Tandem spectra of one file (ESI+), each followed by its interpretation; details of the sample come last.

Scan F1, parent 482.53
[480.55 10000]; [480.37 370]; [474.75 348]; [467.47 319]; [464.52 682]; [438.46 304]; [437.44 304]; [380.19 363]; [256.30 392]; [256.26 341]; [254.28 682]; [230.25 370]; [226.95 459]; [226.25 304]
Likely inorganic or metal-containing ion. A better scan would help confirm this. Retention time: 11.4 min.

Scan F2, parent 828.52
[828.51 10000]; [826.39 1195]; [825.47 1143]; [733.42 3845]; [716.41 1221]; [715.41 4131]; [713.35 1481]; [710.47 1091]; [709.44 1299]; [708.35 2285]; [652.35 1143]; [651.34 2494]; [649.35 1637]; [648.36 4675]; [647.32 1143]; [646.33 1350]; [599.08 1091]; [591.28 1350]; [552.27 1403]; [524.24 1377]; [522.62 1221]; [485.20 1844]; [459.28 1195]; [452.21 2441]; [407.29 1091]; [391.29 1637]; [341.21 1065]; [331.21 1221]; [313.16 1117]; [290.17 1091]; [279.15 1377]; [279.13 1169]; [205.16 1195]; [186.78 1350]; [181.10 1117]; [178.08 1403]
Ion formula probably C42H71N5NaO10+. This ion alone may not settle the call. Retention time: 7.7 min.

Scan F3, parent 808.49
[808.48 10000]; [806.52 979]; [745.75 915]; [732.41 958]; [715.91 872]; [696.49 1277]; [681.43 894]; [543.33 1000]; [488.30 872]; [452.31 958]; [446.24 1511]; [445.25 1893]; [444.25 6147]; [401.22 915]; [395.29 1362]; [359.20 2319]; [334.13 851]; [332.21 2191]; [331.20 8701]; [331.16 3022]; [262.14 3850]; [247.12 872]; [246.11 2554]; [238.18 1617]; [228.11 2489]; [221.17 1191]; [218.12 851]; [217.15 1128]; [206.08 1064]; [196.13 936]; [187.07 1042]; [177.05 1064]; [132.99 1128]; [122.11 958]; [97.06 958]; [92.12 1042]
C44H66N5O9+; most likely C44H65N5O9 as [M+H]+. No structure assigned. A better scan would help confirm this. Retention time: 5.6 min.
Structure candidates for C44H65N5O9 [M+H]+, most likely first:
  Viequeamide b, C#CCCCC1OC(=O)C(C(C)C)NC(=O)C(C)N(C)C(=O)C2CCCN2C(=O)C(Cc2ccccc2)OC(=O)C(C(C)C)N(C)C(=O)C(C(C)C)NC(=O)C1(C)C (0.20)
  not listed (0.80)

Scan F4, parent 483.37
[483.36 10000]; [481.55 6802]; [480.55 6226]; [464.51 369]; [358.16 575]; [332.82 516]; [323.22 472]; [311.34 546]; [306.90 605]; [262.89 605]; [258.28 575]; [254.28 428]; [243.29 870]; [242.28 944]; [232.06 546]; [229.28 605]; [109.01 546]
Ion formula C26H52NaO6+; adduct and structure open. This ion alone may not settle the call. Retention time: 10.0 min.

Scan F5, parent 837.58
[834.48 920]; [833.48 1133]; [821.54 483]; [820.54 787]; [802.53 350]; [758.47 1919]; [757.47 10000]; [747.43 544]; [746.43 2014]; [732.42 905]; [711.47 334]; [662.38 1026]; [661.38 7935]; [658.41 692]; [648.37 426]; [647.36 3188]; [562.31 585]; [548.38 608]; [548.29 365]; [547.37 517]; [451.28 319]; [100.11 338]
Ion formula probably C43H77N6O10+. This ion alone may not settle the call. Retention time: 7.0 min.

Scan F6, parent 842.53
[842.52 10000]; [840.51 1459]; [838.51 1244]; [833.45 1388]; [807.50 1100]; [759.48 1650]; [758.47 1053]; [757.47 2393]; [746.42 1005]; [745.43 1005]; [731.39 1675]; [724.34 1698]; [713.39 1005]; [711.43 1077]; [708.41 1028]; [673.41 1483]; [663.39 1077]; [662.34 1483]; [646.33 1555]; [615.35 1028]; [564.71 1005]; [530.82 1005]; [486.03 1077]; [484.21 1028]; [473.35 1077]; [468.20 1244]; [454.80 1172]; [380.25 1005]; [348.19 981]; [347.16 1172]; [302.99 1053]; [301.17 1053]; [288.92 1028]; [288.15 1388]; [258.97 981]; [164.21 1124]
Tentatively CCC=C(C)C1OC(=O)C(C)N(C)C(=O)C(C(C)C)NC(=O)CN(C)C(=O)C(CC(C)C)N(C)C(=O)C(C(C)C)NC(=O)C(C(C)C)OC(=O)C(C)=CCC(O)C1C or a related isomer (C43H73N5O10, [M+Na]+). A better scan would help confirm this. Retention time: 6.8 min.
Structure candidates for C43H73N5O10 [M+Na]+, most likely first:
  CCC=C(C)C1OC(=O)C(C)N(C)C(=O)C(C(C)C)NC(=O)CN(C)C(=O)C(CC(C)C)N(C)C(=O)C(C(C)C)NC(=O)C(C(C)C)OC(=O)C(C)=CCC(O)C1C (0.31)
  Aurilide C, CCC=C(C)C1OC(=O)C(C)N(C)C(=O)C(C(C)C)N=C(O)CN(C)C(=O)C(C(C)CC)N(C)C(=O)C(C(C)C)N=C(O)C(C(C)C)OC(=O)C(C)=CCC(O)C1C (0.17)
  not listed (0.52)

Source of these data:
Organism: Cyanobacteria
Mass spectrometer: maXis
Study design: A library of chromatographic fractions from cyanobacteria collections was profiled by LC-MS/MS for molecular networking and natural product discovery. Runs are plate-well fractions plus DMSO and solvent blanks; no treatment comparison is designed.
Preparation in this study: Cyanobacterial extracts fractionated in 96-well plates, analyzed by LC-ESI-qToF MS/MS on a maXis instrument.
Method: LC-ESI-qToF MS/MS, maXis
Project: Cyanobacteria
